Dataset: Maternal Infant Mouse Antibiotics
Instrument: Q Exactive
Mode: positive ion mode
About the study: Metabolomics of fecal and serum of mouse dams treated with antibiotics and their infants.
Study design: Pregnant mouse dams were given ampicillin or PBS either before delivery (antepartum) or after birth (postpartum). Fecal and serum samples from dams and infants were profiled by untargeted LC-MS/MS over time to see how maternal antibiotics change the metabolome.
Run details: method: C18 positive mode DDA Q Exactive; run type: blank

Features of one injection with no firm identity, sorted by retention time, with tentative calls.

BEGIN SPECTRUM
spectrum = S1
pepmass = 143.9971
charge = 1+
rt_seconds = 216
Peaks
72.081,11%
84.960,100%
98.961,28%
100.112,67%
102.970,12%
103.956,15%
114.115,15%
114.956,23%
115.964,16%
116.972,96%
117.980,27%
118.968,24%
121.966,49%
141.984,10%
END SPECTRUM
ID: Likely inorganic or metal-containing ion.

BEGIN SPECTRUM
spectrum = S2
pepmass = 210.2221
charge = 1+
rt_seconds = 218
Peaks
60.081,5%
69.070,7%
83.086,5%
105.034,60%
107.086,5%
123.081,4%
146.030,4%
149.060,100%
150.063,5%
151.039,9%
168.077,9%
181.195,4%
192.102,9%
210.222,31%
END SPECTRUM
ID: Tentative composition C14H28N+. This ion alone may not settle the call. Some main peaks are unassigned, so the spectrum may be mixed.

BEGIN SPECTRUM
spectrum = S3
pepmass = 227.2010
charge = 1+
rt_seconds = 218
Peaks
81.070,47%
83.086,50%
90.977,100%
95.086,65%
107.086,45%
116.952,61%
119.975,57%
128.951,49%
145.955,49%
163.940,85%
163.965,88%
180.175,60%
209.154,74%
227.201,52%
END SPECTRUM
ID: Tentative composition C14H27O2+. This scan alone may not settle the call. Some main peaks are unassigned, so the spectrum may be mixed.

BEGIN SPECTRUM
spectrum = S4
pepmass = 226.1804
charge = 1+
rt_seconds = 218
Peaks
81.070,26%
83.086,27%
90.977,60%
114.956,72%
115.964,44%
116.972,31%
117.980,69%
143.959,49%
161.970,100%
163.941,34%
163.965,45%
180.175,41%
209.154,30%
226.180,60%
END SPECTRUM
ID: Composition C13H24NO2+; not identified further. This scan alone may not settle the call. Some main peaks are unassigned, so the spectrum may be mixed.

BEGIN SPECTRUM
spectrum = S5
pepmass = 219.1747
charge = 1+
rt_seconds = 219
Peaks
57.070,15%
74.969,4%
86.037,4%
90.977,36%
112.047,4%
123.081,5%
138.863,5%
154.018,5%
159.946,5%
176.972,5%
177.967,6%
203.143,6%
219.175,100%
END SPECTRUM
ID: Tentative composition C15H23O+. This scan alone may not settle the call.

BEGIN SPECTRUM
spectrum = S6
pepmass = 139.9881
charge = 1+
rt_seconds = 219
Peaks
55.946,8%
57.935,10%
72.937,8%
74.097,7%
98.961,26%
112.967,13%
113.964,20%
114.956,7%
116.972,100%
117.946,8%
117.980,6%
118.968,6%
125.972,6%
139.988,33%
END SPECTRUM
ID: Likely inorganic or metal-containing ion.

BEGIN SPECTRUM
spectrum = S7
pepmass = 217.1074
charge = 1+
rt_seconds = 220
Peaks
55.055,9% = C4H7+
67.055,8% = C5H7+
80.948,10%
85.065,11% = C5H9O+
111.044,40% = C6H7O2+
128.951,17%
144.139,8%
155.070,52% = C8H11O3+ (loss of C2H6O2)
173.081,32% = C8H13O4+ (loss of C2H4O)
176.972,100%
194.983,14%
199.097,12% = C10H15O4+ (loss of H2O)
201.112,8%
217.108,34% = precursor
END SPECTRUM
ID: Tentative composition C10H17O5+.
Ranked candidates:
  Lactone G (AA-DEG), O=C1CCCCC(=O)OCCOCCO1 as [M+H]+: 22%
  bis(2-hydroxyethyl) hexanedioate, O=C(CCCCC(=O)OCCO)OCCO as [M+H-H2O]+: 7%
  something else: 71%

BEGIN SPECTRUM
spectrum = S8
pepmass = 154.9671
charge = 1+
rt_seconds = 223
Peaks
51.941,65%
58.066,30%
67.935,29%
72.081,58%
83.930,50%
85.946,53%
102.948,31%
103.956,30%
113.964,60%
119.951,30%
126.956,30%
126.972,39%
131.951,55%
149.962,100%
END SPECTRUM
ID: Likely inorganic or metal-containing ion.
